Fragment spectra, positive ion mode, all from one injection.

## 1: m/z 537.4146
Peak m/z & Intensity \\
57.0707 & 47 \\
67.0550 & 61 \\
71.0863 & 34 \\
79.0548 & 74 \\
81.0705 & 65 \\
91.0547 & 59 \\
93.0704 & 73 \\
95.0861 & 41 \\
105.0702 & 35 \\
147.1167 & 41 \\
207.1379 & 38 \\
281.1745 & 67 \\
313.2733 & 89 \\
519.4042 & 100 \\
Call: Ion formula probably C32H57O6+. Energy setting: 27.5.
Annotated peaks: 519.4042 C32H55O5+ | 313.2733 C19H37O3+ | 281.1745 C16H25O4+ | 207.1379 C13H19O2+ | 147.1167 C11H15+ | 105.0702 C8H9+ | 95.0861 C7H11+ | 93.0704 C7H9+ | 91.0547 C7H7+ | 81.0705 C6H9+ | 79.0548 C6H7+ | 71.0863 C5H11+ | 67.0550 C5H7+ | 57.0707 C4H9+

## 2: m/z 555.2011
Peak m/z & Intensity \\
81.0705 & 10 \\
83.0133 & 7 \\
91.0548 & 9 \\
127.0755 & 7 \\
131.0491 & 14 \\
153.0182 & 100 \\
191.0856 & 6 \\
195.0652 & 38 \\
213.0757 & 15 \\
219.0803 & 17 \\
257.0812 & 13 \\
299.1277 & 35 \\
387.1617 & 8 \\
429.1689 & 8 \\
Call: Fragments with one fitting formula: 127.0755 C7H11O2+. Formula candidates: C27H32N4O7P+ (95% of fragment height). Energy setting: 27.5.

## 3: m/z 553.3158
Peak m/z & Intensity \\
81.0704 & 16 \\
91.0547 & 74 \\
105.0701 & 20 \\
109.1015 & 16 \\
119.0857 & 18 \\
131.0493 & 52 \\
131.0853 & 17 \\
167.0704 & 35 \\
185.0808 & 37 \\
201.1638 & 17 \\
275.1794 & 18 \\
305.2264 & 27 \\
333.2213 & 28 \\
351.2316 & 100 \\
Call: Ion formula probably C33H45O7+. Energy setting: 27.5.
Annotated peaks: 351.2316 C24H31O2+ | 333.2213 C24H29O+ | 305.2264 C23H29+ | 275.1794 C21H23+ | 201.1638 C15H21+ | 185.0808 C9H13O4+ | 167.0704 C9H11O3+ | 131.0853 C10H11+ | 131.0493 C9H7O+ | 119.0857 C9H11+ | 109.1015 C8H13+ | 105.0701 C8H9+ | 91.0547 C7H7+ | 81.0704 C6H9+

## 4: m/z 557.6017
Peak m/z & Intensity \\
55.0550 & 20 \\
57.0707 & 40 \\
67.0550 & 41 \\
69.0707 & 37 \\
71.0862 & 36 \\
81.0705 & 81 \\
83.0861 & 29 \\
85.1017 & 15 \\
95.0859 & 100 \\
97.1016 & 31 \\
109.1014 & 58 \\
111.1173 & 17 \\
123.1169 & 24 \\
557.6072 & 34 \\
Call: Ion formula probably C40H77+. Energy setting: 27.5.
Annotated peaks: 557.6072 precursor | 123.1169 C9H15+ | 111.1173 C8H15+ | 109.1014 C8H13+ | 97.1016 C7H13+ | 95.0859 C7H11+ | 85.1017 C6H13+ | 83.0861 C6H11+ | 81.0705 C6H9+ | 71.0862 C5H11+ | 69.0707 C5H9+ | 67.0550 C5H7+ | 57.0707 C4H9+ | 55.0550 C4H7+

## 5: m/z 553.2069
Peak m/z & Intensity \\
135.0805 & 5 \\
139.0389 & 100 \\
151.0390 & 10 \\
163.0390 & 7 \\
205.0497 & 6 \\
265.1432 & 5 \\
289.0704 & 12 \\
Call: Formula candidates: C30H33O10+ (90% of fragment height). If right, neutral C30H32O10, [M+H]+. If C30H33O10+: assigned ions: 289.0704 C15H13O6+, 265.1432 C15H21O4+, 205.0497 C11H9O4+, 163.0390 C9H7O3+, 151.0390 C8H7O3+, 139.0389 C7H7O3+, 135.0805 C9H11O+. Energy setting: 27.5.

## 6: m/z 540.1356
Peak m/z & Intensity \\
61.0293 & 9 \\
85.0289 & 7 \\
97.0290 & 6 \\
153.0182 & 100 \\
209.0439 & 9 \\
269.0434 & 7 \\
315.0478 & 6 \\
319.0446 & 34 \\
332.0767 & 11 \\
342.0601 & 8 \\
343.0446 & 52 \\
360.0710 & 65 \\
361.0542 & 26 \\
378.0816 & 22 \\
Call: Fragments with one fitting formula: 85.0289 C4H5O2+. Energy setting: 27.5.

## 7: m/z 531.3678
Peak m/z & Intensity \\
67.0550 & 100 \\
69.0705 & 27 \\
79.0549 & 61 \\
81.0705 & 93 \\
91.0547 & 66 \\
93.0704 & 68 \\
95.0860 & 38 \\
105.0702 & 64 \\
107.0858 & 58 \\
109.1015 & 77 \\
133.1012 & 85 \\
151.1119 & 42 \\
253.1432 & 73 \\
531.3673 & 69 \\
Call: Likely formula C32H50O6 ([M+H]+, ion C32H51O6+). Energy setting: 27.5.
Annotated peaks: 531.3673 precursor | 253.1432 C14H21O4+ | 151.1119 C10H15O+ | 133.1012 C10H13+ | 109.1015 C8H13+ | 107.0858 C8H11+ | 105.0702 C8H9+ | 95.0860 C7H11+ | 93.0704 C7H9+ | 91.0547 C7H7+ | 81.0705 C6H9+ | 79.0549 C6H7+ | 69.0705 C5H9+ | 67.0550 C5H7+

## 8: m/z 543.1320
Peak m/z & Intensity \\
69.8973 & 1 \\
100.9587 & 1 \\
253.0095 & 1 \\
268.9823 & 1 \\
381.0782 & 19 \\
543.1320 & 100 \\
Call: Ion formula probably C21H28NaO15+. Energy setting: 27.5.

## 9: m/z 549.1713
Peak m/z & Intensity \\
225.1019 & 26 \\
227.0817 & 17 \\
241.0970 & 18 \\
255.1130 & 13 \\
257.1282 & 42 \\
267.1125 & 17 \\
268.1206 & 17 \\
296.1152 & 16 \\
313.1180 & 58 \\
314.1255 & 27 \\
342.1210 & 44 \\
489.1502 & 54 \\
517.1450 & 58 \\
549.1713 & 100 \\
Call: Mass differences fit CH4O to 517.1450, C2H4O2 to 489.1502. Formula candidates: C25H29N2O12+ (93% of fragment height). If C25H29N2O12+: peaks explained: 517.1450 C24H25N2O11+, 489.1502 C23H25N2O10+, 313.1180 C17H17N2O4+, 267.1125 C16H15N2O2+, 257.1282 C15H17N2O2+, 255.1130 C15H15N2O2+, 241.0970 C14H13N2O2+, 227.0817 C13H11N2O2+, 225.1019 C14H13N2O+. Energy setting: 27.5.

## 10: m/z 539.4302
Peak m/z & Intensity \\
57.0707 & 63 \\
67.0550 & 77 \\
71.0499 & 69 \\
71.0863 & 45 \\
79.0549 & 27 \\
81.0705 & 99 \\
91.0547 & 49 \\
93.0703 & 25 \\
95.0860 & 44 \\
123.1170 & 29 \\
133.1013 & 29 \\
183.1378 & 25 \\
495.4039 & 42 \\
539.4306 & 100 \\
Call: Fragments with one fitting formula: 133.1013 C10H13+, 123.1170 C9H15+, 95.0860 C7H11+, 93.0703 C7H9+, 91.0547 C7H7+. Energy setting: 27.5.

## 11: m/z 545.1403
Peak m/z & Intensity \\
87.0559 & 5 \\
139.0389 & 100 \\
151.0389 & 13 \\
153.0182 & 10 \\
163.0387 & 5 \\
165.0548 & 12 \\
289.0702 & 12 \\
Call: Fragments with one fitting formula: 139.0389 C7H7O3+. Formula candidates: C25H25N2O12+ (80% of fragment height). Energy setting: 27.5.

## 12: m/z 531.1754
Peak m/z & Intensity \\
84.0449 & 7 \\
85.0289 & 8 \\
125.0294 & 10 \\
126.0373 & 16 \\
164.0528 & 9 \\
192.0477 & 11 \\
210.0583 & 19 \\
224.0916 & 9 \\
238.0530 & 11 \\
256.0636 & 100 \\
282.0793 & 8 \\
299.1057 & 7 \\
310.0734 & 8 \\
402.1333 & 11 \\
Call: Mass differences fit C5H7NO3 to 402.1333. Fragments with one fitting formula: 85.0289 C4H5O2+. Energy setting: 27.5.

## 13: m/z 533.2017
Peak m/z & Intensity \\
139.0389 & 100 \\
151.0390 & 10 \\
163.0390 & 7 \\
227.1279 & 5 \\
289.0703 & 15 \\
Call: Ion formula probably C27H33O11+. Energy setting: 27.5.
Annotated peaks: 289.0703 C15H13O6+ | 227.1279 C12H19O4+ | 163.0390 C9H7O3+ | 151.0390 C8H7O3+ | 139.0389 C7H7O3+

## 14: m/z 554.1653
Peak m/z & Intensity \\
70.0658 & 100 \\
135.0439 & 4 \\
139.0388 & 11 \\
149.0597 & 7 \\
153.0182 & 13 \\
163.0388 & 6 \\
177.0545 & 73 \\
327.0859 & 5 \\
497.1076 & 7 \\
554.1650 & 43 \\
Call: Likely formula C28H27NO11 ([M+H]+, ion C28H28NO11+). Energy setting: 27.5.
Annotated peaks: 554.1650 precursor | 497.1076 C25H21O11+ | 327.0859 C18H15O6+ | 177.0545 C10H9O3+ | 163.0388 C9H7O3+ | 153.0182 C7H5O4+ | 149.0597 C9H9O2+ | 139.0388 C7H7O3+ | 135.0439 C8H7O2+ | 70.0658 C4H8N+

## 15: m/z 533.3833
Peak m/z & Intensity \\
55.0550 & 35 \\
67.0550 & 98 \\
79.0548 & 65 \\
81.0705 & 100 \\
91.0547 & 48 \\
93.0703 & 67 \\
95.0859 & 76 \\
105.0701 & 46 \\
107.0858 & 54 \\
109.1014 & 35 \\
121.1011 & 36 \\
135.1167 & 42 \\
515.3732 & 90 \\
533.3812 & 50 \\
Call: Likely formula C32H52O6 ([M+H]+, ion C32H53O6+). Energy setting: 27.5.
Annotated peaks: 533.3812 precursor | 515.3732 C32H51O5+ | 135.1167 C10H15+ | 121.1011 C9H13+ | 109.1014 C8H13+ | 107.0858 C8H11+ | 105.0701 C8H9+ | 95.0859 C7H11+ | 93.0703 C7H9+ | 91.0547 C7H7+ | 81.0705 C6H9+ | 79.0548 C6H7+ | 67.0550 C5H7+ | 55.0550 C4H7+

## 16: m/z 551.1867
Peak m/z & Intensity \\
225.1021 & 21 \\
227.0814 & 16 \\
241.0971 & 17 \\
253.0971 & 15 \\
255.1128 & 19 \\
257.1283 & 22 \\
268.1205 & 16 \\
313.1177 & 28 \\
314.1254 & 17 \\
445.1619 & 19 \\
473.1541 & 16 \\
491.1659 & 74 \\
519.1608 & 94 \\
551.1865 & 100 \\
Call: Mass differences fit CH4O to 519.1608, C2H4O2 to 491.1659, C12H20O10 to 227.0814. Formula candidates: C25H31N2O12+ (92% of fragment height). If right, neutral C25H30N2O12, [M+H]+. If C25H31N2O12+: fragments: 519.1608 C24H27N2O11+, 491.1659 C23H27N2O10+, 445.1619 C22H25N2O8+, 313.1177 C17H17N2O4+, 257.1283 C15H17N2O2+, 255.1128 C15H15N2O2+, 253.0971 C15H13N2O2+, 241.0971 C14H13N2O2+, 227.0814 C13H11N2O2+, 225.1021 C14H13N2O+. Energy setting: 27.5.

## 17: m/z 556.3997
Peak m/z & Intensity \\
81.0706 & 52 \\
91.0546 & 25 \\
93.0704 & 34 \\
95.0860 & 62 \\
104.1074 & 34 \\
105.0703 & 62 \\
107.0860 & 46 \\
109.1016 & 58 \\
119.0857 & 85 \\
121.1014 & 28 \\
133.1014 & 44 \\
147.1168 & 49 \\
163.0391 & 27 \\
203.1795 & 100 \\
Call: Ion formula probably C34H54NO5+. Energy setting: 27.5.
Annotated peaks: 203.1795 C15H23+ | 163.0391 C9H7O3+ | 147.1168 C11H15+ | 133.1014 C10H13+ | 121.1014 C9H13+ | 119.0857 C9H11+ | 109.1016 C8H13+ | 107.0860 C8H11+ | 105.0703 C8H9+ | 104.1074 C5H14NO+ | 95.0860 C7H11+ | 93.0704 C7H9+ | 91.0546 C7H7+ | 81.0706 C6H9+

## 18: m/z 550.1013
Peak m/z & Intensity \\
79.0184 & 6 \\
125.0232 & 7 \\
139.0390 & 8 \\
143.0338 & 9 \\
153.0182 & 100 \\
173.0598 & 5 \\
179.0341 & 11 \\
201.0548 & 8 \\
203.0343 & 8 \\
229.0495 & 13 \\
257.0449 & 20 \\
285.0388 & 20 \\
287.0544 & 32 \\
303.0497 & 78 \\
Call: Fragments with one fitting formula: 143.0338 C6H7O4+, 139.0390 C7H7O3+, 125.0232 C6H5O3+. Formula candidates: C18H25NNaO17+ (97% of fragment height); C24H24NO12S+ (97% of fragment height). Energy setting: 27.5.

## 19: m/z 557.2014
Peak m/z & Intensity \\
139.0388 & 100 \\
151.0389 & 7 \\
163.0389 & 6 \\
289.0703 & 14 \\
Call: Formula candidates: C29H33O11+ (83% of fragment height). If right, neutral C29H32O11, [M+H]+. If C29H33O11+: peaks explained: 289.0703 C15H13O6+, 163.0389 C9H7O3+, 151.0389 C8H7O3+, 139.0388 C7H7O3+. Energy setting: 27.5.

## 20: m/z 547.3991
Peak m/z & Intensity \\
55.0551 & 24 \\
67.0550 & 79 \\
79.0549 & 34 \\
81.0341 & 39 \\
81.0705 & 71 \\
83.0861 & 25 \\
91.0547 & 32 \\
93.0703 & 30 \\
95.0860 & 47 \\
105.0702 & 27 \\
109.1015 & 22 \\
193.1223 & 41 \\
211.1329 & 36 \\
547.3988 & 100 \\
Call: Ion formula probably C33H55O6+. Energy setting: 27.5.
Annotated peaks: 547.3988 precursor | 211.1329 C12H19O3+ | 193.1223 C12H17O2+ | 109.1015 C8H13+ | 105.0702 C8H9+ | 95.0860 C7H11+ | 93.0703 C7H9+ | 91.0547 C7H7+ | 83.0861 C6H11+ | 81.0705 C6H9+ | 81.0341 C5H5O+ | 79.0549 C6H7+ | 67.0550 C5H7+ | 55.0551 C4H7+

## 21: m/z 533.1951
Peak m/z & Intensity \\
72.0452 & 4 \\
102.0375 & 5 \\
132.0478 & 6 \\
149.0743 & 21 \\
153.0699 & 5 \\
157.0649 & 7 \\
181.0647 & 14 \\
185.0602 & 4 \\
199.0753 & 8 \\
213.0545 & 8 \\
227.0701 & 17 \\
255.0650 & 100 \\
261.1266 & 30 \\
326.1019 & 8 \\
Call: Formula candidates: C26H33N2O8S+ (91% of fragment height). If C26H33N2O8S+: main product ions: 326.1019 C18H16NO5+, 261.1266 C11H21N2O3S+, 157.0649 C11H9O+, 149.0743 C5H13N2OS+, 132.0478 C5H10NOS+, 102.0375 C4H8NS+, 72.0452 C3H6NO+. Energy setting: 27.5.

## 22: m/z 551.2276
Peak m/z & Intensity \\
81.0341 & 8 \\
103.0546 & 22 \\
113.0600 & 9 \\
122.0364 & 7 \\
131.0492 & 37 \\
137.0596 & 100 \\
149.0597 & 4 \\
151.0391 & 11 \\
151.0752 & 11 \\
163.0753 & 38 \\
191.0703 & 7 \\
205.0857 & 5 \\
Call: Ion formula probably C31H35O9+. Energy setting: 27.5.
Annotated peaks: 205.0857 C12H13O3+ | 191.0703 C11H11O3+ | 163.0753 C10H11O2+ | 151.0752 C9H11O2+ | 151.0391 C8H7O3+ | 149.0597 C9H9O2+ | 137.0596 C8H9O2+ | 131.0492 C9H7O+ | 113.0600 C6H9O2+ | 103.0546 C8H7+ | 81.0341 C5H5O+

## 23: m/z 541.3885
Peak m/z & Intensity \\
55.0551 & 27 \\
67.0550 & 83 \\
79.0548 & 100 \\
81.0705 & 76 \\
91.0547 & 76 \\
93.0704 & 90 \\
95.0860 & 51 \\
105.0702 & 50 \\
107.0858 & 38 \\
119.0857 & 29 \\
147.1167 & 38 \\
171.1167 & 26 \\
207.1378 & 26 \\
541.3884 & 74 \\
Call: Ion formula probably C34H53O5+. Energy setting: 27.5.
Annotated peaks: 541.3884 precursor | 207.1378 C13H19O2+ | 171.1167 C13H15+ | 147.1167 C11H15+ | 119.0857 C9H11+ | 107.0858 C8H11+ | 105.0702 C8H9+ | 95.0860 C7H11+ | 93.0704 C7H9+ | 91.0547 C7H7+ | 81.0705 C6H9+ | 79.0548 C6H7+ | 67.0550 C5H7+ | 55.0551 C4H7+

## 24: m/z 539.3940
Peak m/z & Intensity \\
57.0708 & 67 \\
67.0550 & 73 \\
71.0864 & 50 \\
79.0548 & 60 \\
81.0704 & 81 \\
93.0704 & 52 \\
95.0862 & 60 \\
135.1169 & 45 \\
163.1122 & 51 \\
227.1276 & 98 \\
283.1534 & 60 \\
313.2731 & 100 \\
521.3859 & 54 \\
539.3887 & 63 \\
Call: Fragments with one fitting formula: 163.1122 C11H15O+, 135.1169 C10H15+, 93.0704 C7H9+. Energy setting: 27.5.

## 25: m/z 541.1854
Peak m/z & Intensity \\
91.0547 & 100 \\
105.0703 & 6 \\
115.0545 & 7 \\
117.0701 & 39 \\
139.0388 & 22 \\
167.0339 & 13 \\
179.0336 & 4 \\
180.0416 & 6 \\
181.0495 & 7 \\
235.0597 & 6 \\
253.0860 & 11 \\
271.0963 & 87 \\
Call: Ion formula probably C32H29O8+. Energy setting: 27.5.
Annotated peaks: 271.0963 C16H15O4+ | 253.0860 C16H13O3+ | 235.0597 C12H11O5+ | 181.0495 C9H9O4+ | 179.0336 C9H7O4+ | 167.0339 C8H7O4+ | 139.0388 C7H7O3+ | 117.0701 C9H9+ | 115.0545 C9H7+ | 105.0703 C8H9+ | 91.0547 C7H7+

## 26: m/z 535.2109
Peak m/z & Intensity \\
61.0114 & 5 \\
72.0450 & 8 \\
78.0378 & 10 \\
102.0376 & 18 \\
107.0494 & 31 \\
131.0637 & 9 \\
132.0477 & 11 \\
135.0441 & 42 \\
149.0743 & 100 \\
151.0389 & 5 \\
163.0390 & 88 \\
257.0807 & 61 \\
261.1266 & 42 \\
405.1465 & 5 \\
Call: Formula candidates: C26H35N2O8S+ (85% of fragment height). If C26H35N2O8S+: fragment formulas: 261.1266 C11H21N2O3S+, 163.0390 C9H7O3+, 151.0389 C8H7O3+, 149.0743 C5H13N2OS+, 135.0441 C8H7O2+, 132.0477 C5H10NOS+, 131.0637 C5H11N2S+, 107.0494 C7H7O+, 102.0376 C4H8NS+, 78.0378 C2H8NS+, 72.0450 C3H6NO+, 61.0114 C2H5S+. Energy setting: 27.5.

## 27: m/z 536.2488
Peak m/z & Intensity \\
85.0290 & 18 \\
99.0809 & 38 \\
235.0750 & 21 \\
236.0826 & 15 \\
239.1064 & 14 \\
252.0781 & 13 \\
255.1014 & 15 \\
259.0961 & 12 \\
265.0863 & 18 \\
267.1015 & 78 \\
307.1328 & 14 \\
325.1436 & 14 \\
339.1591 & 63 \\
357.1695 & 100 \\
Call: Likely formula C27H34O10 ([M+NH4]+, ion C27H38NO10+). Energy setting: 27.5.
Annotated peaks: 357.1695 C21H25O5+ | 339.1591 C21H23O4+ | 325.1436 C20H21O4+ | 267.1015 C17H15O3+ | 265.0863 C17H13O3+ | 259.0961 C15H15O4+ | 255.1014 C16H15O3+ | 252.0781 C16H12O3+• | 239.1064 C16H15O2+ | 236.0826 C16H12O2+• | 235.0750 C16H11O2+ | 99.0809 C6H11O+ | 85.0290 C4H5O2+

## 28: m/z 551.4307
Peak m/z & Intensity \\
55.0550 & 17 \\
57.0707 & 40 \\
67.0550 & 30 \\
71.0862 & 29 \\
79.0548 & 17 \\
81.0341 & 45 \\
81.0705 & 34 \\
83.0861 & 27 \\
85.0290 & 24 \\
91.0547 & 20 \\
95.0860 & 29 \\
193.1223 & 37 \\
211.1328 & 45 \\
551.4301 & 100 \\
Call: Ion formula probably C33H59O6+. Energy setting: 27.5.
Annotated peaks: 551.4301 precursor | 211.1328 C12H19O3+ | 193.1223 C12H17O2+ | 95.0860 C7H11+ | 91.0547 C7H7+ | 85.0290 C4H5O2+ | 83.0861 C6H11+ | 81.0705 C6H9+ | 81.0341 C5H5O+ | 79.0548 C6H7+ | 71.0862 C5H11+ | 67.0550 C5H7+ | 57.0707 C4H9+ | 55.0550 C4H7+

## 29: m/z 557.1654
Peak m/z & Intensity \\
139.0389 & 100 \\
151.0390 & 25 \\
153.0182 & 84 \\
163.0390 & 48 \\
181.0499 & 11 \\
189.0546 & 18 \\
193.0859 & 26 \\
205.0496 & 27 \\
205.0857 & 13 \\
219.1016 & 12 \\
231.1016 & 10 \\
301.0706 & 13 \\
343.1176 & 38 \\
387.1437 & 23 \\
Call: Likely formula C28H28O12 ([M+H]+, ion C28H29O12+). Energy setting: 27.5.
Annotated peaks: 387.1437 C21H23O7+ | 343.1176 C19H19O6+ | 301.0706 C16H13O6+ | 231.1016 C14H15O3+ | 219.1016 C13H15O3+ | 205.0857 C12H13O3+ | 205.0496 C11H9O4+ | 193.0859 C11H13O3+ | 189.0546 C11H9O3+ | 181.0499 C9H9O4+ | 163.0390 C9H7O3+ | 153.0182 C7H5O4+ | 151.0390 C8H7O3+ | 139.0389 C7H7O3+

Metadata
Source given for the study: Morella rubra
Mass spectrometer: Q Exactive
Project: Reference metabolome of Morella rubra, several tissues, redundant spectra removed
